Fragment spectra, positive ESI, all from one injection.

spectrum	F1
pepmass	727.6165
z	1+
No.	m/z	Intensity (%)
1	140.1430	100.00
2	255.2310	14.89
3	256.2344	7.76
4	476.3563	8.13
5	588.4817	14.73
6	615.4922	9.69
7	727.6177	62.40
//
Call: Formula candidates: C42H83N2O7+ 0.18. Fragments with one fitting formula: 140.1430 C9H18N+. Eluted at 19.5 min.

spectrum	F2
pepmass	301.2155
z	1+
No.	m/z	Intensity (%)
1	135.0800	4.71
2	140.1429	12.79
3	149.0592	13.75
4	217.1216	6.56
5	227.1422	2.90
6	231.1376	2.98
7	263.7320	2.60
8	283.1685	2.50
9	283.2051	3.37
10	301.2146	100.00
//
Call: Likely formula C20H28O2 ([M+H]+, ion C20H29O2+). Estimated probability 0.86. Eluted at 18.9 min.
Annotated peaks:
135.0800 = C9H11O+
149.0592 = C9H9O2+
217.1216 = C14H17O2+ (loss of C6H12)
227.1422 = C16H19O+ (loss of C4H10O)
231.1376 = C15H19O2+ (loss of C5H10)
283.2051 = C20H27O+ (loss of H2O)
301.2146 = precursor

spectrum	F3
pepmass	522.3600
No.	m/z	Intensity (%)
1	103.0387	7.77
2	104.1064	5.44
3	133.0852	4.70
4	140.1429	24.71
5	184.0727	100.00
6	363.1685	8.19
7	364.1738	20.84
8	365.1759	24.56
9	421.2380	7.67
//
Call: Formula candidates: C30H52NO4S+ 0.26. Fragments with one fitting formula: 140.1429 C9H18N+, 104.1064 C5H14NO+, 103.0387 C4H7O3+. Eluted at 19.5 min.

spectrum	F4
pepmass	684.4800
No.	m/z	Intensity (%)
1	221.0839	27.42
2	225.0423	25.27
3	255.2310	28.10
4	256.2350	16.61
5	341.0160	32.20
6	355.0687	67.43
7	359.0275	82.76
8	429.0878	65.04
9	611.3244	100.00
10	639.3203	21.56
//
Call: Reads as siloxane background ion. Estimated probability 0.95. Eluted at 20.2 min.

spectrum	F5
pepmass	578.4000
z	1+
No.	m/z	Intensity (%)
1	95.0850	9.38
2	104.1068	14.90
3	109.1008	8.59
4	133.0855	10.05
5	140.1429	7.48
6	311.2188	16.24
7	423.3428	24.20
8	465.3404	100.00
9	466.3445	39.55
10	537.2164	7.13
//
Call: Formula candidates: C33H56NO7+ 0.18. Fragments with one fitting formula: 140.1429 C9H18N+, 109.1008 C8H13+, 104.1068 C5H14NO+, 95.0850 C7H11+. Eluted at 19.4 min.

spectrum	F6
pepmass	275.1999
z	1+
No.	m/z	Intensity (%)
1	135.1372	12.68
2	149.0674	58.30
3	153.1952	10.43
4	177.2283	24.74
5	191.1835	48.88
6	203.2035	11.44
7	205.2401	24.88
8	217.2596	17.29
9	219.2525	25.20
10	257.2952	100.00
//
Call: The ion is C18H27O2+. A better scan would help confirm this. Some main peaks are unassigned, so the spectrum may be mixed. Eluted at 20.1 min.

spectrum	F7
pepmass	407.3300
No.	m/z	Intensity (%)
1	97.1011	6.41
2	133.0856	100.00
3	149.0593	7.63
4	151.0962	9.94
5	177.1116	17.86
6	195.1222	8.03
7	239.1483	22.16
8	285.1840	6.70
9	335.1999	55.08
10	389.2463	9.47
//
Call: Fragments with one fitting formula: 97.1011 C7H13+. Eluted at 20.1 min.

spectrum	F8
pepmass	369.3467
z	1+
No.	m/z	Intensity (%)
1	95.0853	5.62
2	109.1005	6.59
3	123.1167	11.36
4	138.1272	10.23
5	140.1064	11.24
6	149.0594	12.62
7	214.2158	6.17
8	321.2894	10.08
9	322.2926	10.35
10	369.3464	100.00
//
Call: Formula candidates: C22H45N2O2+ 0.31. Fragments with one fitting formula: 138.1272 C9H16N+, 123.1167 C9H15+, 109.1005 C8H13+, 95.0853 C7H11+. Eluted at 19.5 min.

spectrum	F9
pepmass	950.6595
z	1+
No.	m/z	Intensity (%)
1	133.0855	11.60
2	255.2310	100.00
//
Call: [M+NH4]+ of C46H92O18; a weak lead is CCCCCCCCCCCCCC(=O)OCCOCCOCCOCCOCCOCCOCCOCCOCCOCCOCCOCCOCCOCCOCCOCCO or something close to it. A better scan would help confirm this. Estimated probability 0.70. Eluted at 18.9 min.
Structure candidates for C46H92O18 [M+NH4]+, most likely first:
CCCCCCCCCCCCCC(=O)OCCOCCOCCOCCOCCOCCOCCOCCOCCOCCOCCOCCOCCOCCOCCOCCO (70%)
other (30%)
Annotated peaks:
133.0855 = C6H13O3+
255.2310 = C16H31O2+

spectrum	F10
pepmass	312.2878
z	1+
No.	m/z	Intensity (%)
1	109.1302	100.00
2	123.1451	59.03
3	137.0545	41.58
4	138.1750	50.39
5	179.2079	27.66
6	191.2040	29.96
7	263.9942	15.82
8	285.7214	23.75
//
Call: Best ion formula, uncertain: C19H38NO2+. Some main peaks are unassigned, so the spectrum may be mixed. Eluted at 19.3 min.

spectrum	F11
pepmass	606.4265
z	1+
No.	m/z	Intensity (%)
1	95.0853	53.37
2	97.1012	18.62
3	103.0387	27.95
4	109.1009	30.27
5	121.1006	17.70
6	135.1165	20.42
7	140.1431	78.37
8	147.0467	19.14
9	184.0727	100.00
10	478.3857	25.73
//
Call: Fragments with one fitting formula: 140.1431 C9H18N+, 135.1165 C10H15+, 121.1006 C9H13+, 109.1009 C8H13+, 103.0387 C4H7O3+, 97.1012 C7H13+, 95.0853 C7H11+. Eluted at 19.3 min.

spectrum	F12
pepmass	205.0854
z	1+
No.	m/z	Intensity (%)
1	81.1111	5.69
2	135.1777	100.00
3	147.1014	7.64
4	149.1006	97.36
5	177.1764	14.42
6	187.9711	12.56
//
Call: The ion is C12H13O3+. A better scan would help confirm this. Some main peaks are unassigned, so the spectrum may be mixed. Eluted at 20.1 min.

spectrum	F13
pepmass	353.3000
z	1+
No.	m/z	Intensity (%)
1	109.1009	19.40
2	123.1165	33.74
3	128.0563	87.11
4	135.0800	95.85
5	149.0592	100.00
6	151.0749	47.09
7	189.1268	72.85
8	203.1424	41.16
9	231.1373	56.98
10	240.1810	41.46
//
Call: Fragments with one fitting formula: 123.1165 C9H15+, 109.1009 C8H13+. Eluted at 19.6 min.

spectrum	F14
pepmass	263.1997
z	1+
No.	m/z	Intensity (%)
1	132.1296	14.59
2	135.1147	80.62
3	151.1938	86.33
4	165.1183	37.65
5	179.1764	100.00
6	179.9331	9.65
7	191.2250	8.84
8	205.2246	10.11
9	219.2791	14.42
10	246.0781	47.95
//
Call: The ion is C17H27O2+. A better scan would help confirm this. Some main peaks are unassigned, so the spectrum may be mixed. Eluted at 19.9 min.

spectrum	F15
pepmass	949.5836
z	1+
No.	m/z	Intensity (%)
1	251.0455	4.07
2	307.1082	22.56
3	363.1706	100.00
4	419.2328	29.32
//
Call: Best ion formula, uncertain: C56H87O8P2+. Estimated probability 0.68. Eluted at 20.2 min.
Structure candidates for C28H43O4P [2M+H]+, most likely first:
bis(2,4-ditert-butylphenyl) hydrogen phosphate, CC(C)(C)c1ccc(OP(=O)(O)Oc2ccc(C(C)(C)C)cc2C(C)(C)C)c(C(C)(C)C)c1 (30%)
other (70%)

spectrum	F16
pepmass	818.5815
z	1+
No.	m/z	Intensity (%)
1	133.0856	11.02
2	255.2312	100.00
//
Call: Likely CCCCCCCCCCCCCC(=O)OCCOCCOCCOCCOCCOCCOCCOCCOCCOCCOCCOCCOCCO or a close isomer (C40H80O15, [M+NH4]+). Estimated probability 0.77. Eluted at 19.4 min.
Structure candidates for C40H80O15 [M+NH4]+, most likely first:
CCCCCCCCCCCCCC(=O)OCCOCCOCCOCCOCCOCCOCCOCCOCCOCCOCCOCCOCCO (77%)
other (23%)
Annotated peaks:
133.0856 = C6H13O3+
255.2312 = C16H31O2+

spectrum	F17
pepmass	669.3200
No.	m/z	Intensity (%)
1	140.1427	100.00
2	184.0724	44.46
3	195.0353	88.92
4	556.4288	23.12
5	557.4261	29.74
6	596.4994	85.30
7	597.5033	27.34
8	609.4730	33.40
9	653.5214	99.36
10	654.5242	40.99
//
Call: Fragments with one fitting formula: 140.1427 C9H18N+. Eluted at 19.5 min.

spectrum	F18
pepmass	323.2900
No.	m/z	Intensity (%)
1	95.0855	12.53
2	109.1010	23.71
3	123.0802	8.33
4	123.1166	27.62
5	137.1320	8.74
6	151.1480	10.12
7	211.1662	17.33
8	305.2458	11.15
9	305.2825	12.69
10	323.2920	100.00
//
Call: Formula candidates: C19H40NaO2+ 0.13. Fragments with one fitting formula: 123.1166 C9H15+, 109.1010 C8H13+, 95.0855 C7H11+. Eluted at 19.6 min.

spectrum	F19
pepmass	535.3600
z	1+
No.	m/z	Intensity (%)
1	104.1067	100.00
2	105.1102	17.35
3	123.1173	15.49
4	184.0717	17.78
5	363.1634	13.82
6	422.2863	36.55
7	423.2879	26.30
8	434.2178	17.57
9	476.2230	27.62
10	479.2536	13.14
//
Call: Fragments with one fitting formula: 123.1173 C9H15+, 104.1067 C5H14NO+. Possible markers: 104.1067 (choline). Eluted at 20.0 min.

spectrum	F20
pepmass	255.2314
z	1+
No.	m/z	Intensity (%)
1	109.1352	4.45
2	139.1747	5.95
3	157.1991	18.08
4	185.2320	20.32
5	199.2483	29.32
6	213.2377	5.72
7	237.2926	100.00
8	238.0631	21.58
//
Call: Best ion formula, uncertain: C16H31O2+. A better scan would help confirm this. Some main peaks are unassigned, so the spectrum may be mixed. Eluted at 19.0 min.

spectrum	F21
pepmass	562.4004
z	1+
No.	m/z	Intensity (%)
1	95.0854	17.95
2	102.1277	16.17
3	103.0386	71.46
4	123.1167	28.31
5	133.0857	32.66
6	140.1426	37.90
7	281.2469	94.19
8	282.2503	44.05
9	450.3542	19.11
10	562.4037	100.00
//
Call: Fragments with one fitting formula: 140.1426 C9H18N+, 123.1167 C9H15+, 103.0386 C4H7O3+, 102.1277 C6H16N+, 95.0854 C7H11+. Eluted at 19.1 min.

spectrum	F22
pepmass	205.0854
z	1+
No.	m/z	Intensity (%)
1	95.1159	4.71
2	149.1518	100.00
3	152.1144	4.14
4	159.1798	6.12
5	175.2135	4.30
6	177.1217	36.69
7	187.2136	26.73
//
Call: The ion is C12H13O3+. A better scan would help confirm this. Some main peaks are unassigned, so the spectrum may be mixed. Eluted at 18.8 min.

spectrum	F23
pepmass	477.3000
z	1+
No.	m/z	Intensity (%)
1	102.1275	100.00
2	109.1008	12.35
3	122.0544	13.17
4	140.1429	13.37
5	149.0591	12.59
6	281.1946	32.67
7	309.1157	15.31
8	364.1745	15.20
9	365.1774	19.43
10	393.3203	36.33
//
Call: Fragments with one fitting formula: 140.1429 C9H18N+, 109.1008 C8H13+, 102.1275 C6H16N+. Eluted at 19.1 min.

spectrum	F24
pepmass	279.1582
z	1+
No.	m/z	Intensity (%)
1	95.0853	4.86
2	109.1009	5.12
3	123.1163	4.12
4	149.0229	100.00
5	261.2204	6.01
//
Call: Likely formula C16H22O4 ([M+H]+, ion C16H23O4+). Estimated probability 0.95. Eluted at 19.7 min.
Structure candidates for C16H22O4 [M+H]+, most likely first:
Dibutyl phthalate, CCCCOC(=O)c1ccccc1C(=O)OCCCC (30%)
Diisobutyl phthalate, CC(C)COC(=O)c1ccccc1C(=O)OCC(C)C (7%)
MEHP, CCCCC(CC)COC(=O)c1ccccc1C(=O)O (5%)
other (58%)
Annotated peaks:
95.0853 = C7H11+
109.1009 = C8H13+
123.1163 = C9H15+
149.0229 = C8H5O3+

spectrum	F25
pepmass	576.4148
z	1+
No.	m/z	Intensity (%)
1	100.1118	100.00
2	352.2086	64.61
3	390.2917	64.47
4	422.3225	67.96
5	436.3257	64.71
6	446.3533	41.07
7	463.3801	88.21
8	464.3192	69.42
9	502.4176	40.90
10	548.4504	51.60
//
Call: Precursor loses C2H2O3 to 502.4176. Fragments with one fitting formula: 100.1118 C6H14N+. Eluted at 19.2 min.

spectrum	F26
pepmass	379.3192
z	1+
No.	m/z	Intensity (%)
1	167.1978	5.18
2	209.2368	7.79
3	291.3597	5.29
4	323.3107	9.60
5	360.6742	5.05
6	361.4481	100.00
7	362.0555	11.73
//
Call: The ion is C24H43O3+. A better scan would help confirm this. Some main peaks are unassigned, so the spectrum may be mixed. Eluted at 20.0 min.

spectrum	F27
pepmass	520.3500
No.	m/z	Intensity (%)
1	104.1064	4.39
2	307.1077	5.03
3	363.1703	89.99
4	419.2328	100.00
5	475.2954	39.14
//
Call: Best ion formula, uncertain: C30H51NO4P+. A better scan would help confirm this. Estimated probability 0.64. Eluted at 20.1 min.
Structure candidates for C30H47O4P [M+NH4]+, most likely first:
bis(2,4-ditert-butylphenyl) ethyl phosphate, CCOP(=O)(Oc1ccc(C(C)(C)C)cc1C(C)(C)C)Oc1ccc(C(C)(C)C)cc1C(C)(C)C (33%)
other (67%)
Annotated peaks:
307.1077 = C16H20O4P+
363.1703 = C20H28O4P+
419.2328 = C24H36O4P+
475.2954 = C28H44O4P+ (loss of C2H7N)

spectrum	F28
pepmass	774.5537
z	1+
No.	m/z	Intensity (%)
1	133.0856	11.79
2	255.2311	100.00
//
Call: [M+NH4]+ of C38H76O14; a weak lead is CCCCCCCCCCCCCC(=O)OCCOCCOCCOCCOCCOCCOCCOCCOCCOCCOCCOCCO or something close to it. Estimated probability 0.51. Eluted at 19.6 min.
Structure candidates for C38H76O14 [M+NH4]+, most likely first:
CCCCCCCCCCCCCC(=O)OCCOCCOCCOCCOCCOCCOCCOCCOCCOCCOCCOCCO (51%)
other (49%)
Annotated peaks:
133.0856 = C6H13O3+
255.2311 = C16H31O2+

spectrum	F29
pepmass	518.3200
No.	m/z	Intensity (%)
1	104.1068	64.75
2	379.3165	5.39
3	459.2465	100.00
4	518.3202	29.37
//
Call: Likely the lipid LPC 16:0 (C24H50NO7P, [M+Na]+). Estimated probability 0.72. Eluted at 19.8 min.
Annotated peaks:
104.1068 = C5H14NO+
379.3165 = C22H44NaO3+
459.2465 = C21H41NaO7P+ (loss of C3H9N)
518.3202 = precursor

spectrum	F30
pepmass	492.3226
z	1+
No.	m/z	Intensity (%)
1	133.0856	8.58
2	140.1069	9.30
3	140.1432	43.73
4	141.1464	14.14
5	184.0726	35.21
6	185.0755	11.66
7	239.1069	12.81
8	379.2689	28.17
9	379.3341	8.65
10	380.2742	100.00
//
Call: Best ion formula, uncertain: C28H47NO4P+. A better scan would help confirm this. Eluted at 18.9 min.

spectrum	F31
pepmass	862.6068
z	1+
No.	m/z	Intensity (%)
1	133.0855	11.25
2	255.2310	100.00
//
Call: Likely CCCCCCCCCCCCCC(=O)OCCOCCOCCOCCOCCOCCOCCOCCOCCOCCOCCOCCOCCOCCO or a close isomer (C42H84O16, [M+NH4]+). Estimated probability 0.76. Eluted at 19.2 min.
Structure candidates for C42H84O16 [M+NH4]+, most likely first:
CCCCCCCCCCCCCC(=O)OCCOCCOCCOCCOCCOCCOCCOCCOCCOCCOCCOCCOCCOCCO (76%)
other (24%)
Annotated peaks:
133.0855 = C6H13O3+
255.2310 = C16H31O2+

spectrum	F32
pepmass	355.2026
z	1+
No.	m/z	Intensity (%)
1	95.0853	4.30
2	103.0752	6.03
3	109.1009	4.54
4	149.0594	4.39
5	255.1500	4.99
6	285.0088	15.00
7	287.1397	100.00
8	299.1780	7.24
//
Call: Best ion formula, uncertain: C21H27N2O3+. Estimated probability 0.69. Eluted at 18.9 min.
Annotated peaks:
95.0853 = C7H11+
103.0752 = C5H11O2+
109.1009 = C8H13+
149.0594 = C9H9O2+
255.1500 = C16H19N2O+
287.1397 = C16H19N2O3+ (loss of C5H8)

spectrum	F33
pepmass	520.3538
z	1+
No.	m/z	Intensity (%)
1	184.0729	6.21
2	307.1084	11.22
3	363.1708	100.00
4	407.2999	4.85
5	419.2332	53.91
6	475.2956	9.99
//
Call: [M+NH4]+ of C30H47O4P; best candidate, uncertain: bis(2,4-ditert-butylphenyl) ethyl phosphate, CCOP(=O)(Oc1ccc(C(C)(C)C)cc1C(C)(C)C)Oc1ccc(C(C)(C)C)cc1C(C)(C)C. Estimated probability 0.63. Eluted at 19.1 min.
Structure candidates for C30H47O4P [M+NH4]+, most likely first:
bis(2,4-ditert-butylphenyl) ethyl phosphate, CCOP(=O)(Oc1ccc(C(C)(C)C)cc1C(C)(C)C)Oc1ccc(C(C)(C)C)cc1C(C)(C)C (63%)
other (37%)
Annotated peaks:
184.0729 = C5H15NO4P+
307.1084 = C16H20O4P+
363.1708 = C20H28O4P+
419.2332 = C24H36O4P+
475.2956 = C28H44O4P+ (loss of C2H7N)

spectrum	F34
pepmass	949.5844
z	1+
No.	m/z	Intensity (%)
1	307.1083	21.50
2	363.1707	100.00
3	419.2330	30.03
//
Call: Best ion formula, uncertain: C56H87O8P2+. Estimated probability 0.68. Eluted at 19.1 min.
Structure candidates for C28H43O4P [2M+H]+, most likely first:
bis(2,4-ditert-butylphenyl) hydrogen phosphate, CC(C)(C)c1ccc(OP(=O)(O)Oc2ccc(C(C)(C)C)cc2C(C)(C)C)c(C(C)(C)C)c1 (30%)
other (70%)

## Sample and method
Organism or sample type: Homo sapiens
Instrument: LTQ Orbitrap Velos
Treatment: icMERS-CoV infection
Time: 24 h
Method: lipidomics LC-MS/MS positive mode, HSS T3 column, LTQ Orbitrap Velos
Material: primary human airway epithelial cells
Data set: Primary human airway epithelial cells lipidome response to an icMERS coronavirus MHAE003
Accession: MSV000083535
